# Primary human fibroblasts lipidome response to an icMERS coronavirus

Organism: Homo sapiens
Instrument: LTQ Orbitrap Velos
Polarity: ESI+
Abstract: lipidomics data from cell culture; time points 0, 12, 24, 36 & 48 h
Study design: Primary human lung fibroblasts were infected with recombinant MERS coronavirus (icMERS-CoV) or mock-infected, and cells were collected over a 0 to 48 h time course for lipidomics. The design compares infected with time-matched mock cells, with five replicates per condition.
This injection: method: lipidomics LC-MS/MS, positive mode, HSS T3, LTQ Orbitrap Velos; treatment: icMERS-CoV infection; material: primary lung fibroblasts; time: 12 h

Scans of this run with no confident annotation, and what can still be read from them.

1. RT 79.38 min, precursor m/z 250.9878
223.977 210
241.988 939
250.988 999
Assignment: Reads as inorganic or metal-containing ion.

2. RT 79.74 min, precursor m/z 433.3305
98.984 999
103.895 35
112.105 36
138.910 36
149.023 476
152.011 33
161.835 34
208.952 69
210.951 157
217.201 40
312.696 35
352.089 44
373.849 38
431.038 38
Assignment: Ion formula probably C27H45O4+. Much of the strong signal is not assigned to this ion.

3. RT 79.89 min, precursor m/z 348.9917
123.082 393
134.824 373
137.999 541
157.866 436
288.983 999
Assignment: Reads as inorganic or metal-containing ion.

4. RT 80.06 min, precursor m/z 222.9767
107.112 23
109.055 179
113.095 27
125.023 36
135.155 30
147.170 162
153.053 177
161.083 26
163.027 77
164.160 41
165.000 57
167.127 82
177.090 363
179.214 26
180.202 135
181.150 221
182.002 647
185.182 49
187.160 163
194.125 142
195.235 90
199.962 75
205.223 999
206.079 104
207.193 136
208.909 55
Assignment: Reads as inorganic or metal-containing ion. This scan alone may not settle the call.

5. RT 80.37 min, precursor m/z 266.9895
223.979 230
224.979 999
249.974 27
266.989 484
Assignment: Reads as inorganic or metal-containing ion.

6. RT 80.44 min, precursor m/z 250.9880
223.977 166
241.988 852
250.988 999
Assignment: Reads as inorganic or metal-containing ion. This scan alone may not settle the call.

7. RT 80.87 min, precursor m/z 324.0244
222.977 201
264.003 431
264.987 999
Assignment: Losses from the precursor: C2H4O2 to 264.003. Formula candidates: C11H12NNaO7P+, score 0.49; C8H16KNO8P+, score 0.15; C6H16NO10P2+, score 0.13.

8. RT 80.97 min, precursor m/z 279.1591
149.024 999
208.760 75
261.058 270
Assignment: C16H23O4+; most likely C16H22O4 as [M+H]+. No structure assigned. Class: Benzene and substituted derivatives.
Assigned peaks: 149.024: C8H5O3+
Chance of each structure for C16H22O4 [M+H]+: Diisobutyl phthalate, CC(C)COC(=O)c1ccccc1C(=O)OCC(C)C 0.30; Octyl hydrogen phthalate, CCCCCCCCOC(=O)c1ccccc1C(=O)O 0.07; Dibutyl phthalate, CCCCOC(=O)c1ccccc1C(=O)OCCCC 0.07; 2-Methyl butyl propyl phthalate, CCCOC(=O)c1ccccc1C(=O)OCC(C)CC 0.03; none of these 0.53
